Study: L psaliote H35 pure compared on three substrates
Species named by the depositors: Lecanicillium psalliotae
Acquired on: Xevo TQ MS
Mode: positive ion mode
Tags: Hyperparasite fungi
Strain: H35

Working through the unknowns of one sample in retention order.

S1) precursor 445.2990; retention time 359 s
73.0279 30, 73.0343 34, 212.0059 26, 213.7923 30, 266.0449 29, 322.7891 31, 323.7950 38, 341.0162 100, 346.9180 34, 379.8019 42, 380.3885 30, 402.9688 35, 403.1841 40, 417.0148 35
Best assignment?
By mass alone: 73.0279 C3H5O2+.

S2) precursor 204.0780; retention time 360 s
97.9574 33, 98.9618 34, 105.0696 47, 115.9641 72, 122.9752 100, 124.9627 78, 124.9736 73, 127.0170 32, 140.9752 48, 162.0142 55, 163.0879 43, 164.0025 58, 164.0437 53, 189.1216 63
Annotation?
By mass alone: 105.0696 C8H9+.

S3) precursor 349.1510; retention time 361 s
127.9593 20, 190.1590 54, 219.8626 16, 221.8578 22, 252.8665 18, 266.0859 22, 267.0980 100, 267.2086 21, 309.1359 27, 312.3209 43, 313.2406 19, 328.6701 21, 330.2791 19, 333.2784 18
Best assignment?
Unknown.

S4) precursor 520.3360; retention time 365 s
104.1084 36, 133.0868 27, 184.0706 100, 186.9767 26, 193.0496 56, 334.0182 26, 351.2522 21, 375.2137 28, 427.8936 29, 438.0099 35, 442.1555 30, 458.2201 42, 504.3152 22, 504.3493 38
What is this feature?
By mass alone: 133.0868 C6H13O3+. Commonly read as 133.0868 (polyethylene glycol unit), though other structures fit.

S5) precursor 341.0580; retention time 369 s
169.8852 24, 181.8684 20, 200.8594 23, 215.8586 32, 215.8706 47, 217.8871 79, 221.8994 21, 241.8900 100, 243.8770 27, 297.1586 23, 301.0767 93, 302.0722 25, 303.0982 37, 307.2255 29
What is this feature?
Likely inorganic or metal-containing ion.

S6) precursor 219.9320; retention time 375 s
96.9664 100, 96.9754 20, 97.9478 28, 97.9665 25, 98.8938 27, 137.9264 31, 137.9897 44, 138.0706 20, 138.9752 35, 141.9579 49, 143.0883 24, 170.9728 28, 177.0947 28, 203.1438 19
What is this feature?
Likely inorganic or metal-containing ion.

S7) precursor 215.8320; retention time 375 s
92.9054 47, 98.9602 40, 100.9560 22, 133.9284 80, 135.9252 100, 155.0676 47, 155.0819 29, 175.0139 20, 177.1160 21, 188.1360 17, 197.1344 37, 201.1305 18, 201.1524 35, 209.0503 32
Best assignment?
No confident match or formula.

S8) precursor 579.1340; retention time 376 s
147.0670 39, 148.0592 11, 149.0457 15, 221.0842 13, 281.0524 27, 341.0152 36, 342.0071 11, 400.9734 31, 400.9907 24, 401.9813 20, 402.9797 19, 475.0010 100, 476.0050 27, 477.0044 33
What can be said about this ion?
Likely siloxane background ion. This scan alone may not settle the call.

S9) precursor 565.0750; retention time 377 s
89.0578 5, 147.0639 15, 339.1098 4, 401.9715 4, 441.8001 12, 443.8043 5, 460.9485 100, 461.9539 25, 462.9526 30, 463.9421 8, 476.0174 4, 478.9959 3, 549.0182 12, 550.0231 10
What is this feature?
Likely inorganic or metal-containing ion.

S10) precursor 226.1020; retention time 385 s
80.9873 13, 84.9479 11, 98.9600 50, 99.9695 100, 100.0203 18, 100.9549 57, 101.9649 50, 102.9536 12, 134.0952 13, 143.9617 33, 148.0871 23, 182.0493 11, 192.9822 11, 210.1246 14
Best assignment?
By mass alone: 148.0871 C8H10N3+.

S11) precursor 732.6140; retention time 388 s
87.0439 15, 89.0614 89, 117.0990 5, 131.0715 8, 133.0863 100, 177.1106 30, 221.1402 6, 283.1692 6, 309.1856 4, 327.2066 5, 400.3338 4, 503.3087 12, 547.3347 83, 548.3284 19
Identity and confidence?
By mass alone: 133.0863 C6H13O3+, 87.0439 C4H7O2+. Commonly read as 133.0863 (polyethylene glycol unit), though other structures fit.

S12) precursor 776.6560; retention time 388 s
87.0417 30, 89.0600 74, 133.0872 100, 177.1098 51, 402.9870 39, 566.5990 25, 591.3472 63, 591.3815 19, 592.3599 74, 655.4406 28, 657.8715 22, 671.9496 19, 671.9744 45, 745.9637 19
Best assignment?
By mass alone: 89.0600 C4H9O2+. Commonly read as 89.0600 (polyethylene glycol unit), though other structures fit.

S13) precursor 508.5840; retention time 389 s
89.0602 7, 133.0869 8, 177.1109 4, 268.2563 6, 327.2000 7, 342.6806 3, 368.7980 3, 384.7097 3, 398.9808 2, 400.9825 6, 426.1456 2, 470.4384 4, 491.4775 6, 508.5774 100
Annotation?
By mass alone: 133.0869 C6H13O3+, 89.0602 C4H9O2+. Commonly read as 133.0869 (polyethylene glycol unit), 89.0602 (polyethylene glycol unit), though other structures fit.

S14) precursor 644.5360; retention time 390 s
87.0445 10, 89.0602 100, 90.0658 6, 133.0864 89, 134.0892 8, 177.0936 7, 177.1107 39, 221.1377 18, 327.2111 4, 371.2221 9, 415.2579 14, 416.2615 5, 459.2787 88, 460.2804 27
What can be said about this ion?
By mass alone: 133.0864 C6H13O3+, 89.0602 C4H9O2+, 87.0445 C4H7O2+. Commonly read as 133.0864 (polyethylene glycol unit), 89.0602 (polyethylene glycol unit), though other structures fit.

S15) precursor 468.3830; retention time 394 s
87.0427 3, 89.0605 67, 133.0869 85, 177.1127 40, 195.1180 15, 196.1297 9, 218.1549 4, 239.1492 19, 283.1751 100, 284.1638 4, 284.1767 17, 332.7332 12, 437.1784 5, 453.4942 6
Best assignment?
By mass alone: 133.0869 C6H13O3+, 89.0605 C4H9O2+. Commonly read as 133.0869 (polyethylene glycol unit), 89.0605 (polyethylene glycol unit), though other structures fit.

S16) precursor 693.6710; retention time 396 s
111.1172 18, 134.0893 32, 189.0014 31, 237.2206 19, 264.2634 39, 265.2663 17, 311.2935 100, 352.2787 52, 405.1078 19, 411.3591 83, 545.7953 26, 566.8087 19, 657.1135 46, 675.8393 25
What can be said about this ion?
By mass alone: 111.1172 C8H15+.

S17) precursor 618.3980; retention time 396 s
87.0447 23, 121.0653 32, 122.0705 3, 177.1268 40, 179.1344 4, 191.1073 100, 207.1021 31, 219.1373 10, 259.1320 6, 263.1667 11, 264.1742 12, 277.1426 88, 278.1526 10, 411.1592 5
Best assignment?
By mass alone: 121.0653 C8H9O+, 87.0447 C4H7O2+. Tentative formulas, best first: C30H56N3O10+, score 0.35.

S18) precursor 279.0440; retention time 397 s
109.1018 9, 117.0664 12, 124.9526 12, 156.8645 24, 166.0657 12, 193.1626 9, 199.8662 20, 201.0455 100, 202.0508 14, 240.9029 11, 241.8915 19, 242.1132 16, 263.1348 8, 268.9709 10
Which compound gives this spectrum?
Tentative formulas, best first: C12H11N2O4S+, score 0.09.

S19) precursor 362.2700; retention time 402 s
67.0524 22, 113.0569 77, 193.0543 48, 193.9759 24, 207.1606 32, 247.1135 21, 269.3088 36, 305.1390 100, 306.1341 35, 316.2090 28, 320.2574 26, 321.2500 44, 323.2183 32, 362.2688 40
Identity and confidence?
Ion formula probably C22H36NO3+.

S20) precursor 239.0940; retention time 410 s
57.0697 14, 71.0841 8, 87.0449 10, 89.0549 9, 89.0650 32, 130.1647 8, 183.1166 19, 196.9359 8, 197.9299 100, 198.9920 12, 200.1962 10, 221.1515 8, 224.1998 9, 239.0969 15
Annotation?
By mass alone: 87.0449 C4H7O2+, 57.0697 C4H9+.

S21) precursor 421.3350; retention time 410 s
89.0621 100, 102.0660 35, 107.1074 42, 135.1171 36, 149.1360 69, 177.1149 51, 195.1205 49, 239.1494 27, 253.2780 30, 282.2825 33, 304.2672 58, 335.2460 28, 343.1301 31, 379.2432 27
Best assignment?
By mass alone: 135.1171 C10H15+, 102.0660 C3H8N3O+.

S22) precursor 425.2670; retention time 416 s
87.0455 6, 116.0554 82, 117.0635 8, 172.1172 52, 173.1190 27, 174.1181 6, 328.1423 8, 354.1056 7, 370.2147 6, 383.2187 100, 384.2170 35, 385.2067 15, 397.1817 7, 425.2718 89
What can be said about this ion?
Neutral losses: C3H6 to 383.2187.

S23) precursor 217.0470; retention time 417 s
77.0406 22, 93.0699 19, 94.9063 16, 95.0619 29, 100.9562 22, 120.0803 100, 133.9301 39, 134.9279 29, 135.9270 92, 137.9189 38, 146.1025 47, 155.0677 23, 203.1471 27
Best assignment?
By mass alone: 93.0699 C7H9+.

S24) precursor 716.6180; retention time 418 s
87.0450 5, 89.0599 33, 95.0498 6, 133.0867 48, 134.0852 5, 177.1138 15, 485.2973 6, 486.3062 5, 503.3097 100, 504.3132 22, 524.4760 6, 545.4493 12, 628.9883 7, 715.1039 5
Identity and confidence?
By mass alone: 133.0867 C6H13O3+, 95.0498 C6H7O+, 89.0599 C4H9O2+. Commonly read as 133.0867 (polyethylene glycol unit), 89.0599 (polyethylene glycol unit), though other structures fit.

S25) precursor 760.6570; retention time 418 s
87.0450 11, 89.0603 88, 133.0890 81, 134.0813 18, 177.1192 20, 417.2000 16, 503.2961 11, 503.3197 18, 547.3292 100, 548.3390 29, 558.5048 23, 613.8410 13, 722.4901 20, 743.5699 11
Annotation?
By mass alone: 134.0813 C5H12NO3+, 89.0603 C4H9O2+, 87.0450 C4H7O2+. Commonly read as 89.0603 (polyethylene glycol unit), though other structures fit.

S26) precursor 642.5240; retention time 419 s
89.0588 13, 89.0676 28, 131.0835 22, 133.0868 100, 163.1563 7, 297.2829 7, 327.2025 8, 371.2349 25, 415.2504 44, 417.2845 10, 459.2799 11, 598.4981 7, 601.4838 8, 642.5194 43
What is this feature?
By mass alone: 163.1563 C6H19N4O+, 133.0868 C6H13O3+. Commonly read as 133.0868 (polyethylene glycol unit), though other structures fit.

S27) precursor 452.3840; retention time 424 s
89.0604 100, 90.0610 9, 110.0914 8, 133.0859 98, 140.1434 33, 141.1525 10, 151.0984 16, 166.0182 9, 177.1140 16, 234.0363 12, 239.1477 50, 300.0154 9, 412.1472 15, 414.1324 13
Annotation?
By mass alone: 140.1434 C9H18N+, 89.0604 C4H9O2+. Commonly read as 89.0604 (polyethylene glycol unit), though other structures fit.

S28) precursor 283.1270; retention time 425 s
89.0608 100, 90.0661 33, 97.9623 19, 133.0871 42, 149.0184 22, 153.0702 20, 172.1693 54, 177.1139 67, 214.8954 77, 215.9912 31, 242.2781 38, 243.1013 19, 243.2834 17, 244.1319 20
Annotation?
Ion formula probably C11H20N2NaO5+. This spectrum alone may not be enough to confirm it.

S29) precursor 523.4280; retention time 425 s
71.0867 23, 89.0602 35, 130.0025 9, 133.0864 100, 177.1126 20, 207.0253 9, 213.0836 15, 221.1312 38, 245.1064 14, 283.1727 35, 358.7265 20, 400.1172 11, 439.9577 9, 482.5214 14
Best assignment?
By mass alone: 133.0864 C6H13O3+, 89.0602 C4H9O2+. Commonly read as 133.0864 (polyethylene glycol unit), 89.0602 (polyethylene glycol unit), though other structures fit.
